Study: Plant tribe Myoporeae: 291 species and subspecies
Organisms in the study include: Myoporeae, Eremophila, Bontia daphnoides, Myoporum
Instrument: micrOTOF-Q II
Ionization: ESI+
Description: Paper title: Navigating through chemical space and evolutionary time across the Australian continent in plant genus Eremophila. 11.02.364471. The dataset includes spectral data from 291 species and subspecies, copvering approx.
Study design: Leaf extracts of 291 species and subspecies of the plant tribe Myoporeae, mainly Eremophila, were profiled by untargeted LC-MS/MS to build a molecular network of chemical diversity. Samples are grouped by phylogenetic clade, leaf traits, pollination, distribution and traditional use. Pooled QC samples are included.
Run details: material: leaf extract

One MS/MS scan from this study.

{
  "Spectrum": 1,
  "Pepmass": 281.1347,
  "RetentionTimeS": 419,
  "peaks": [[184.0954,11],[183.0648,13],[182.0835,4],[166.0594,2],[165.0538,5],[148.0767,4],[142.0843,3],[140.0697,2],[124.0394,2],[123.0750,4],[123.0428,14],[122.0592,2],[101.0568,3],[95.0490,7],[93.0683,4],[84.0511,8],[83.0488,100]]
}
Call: Candidate ion formulas, none certain: C10H21N2O7+, score 0.26.
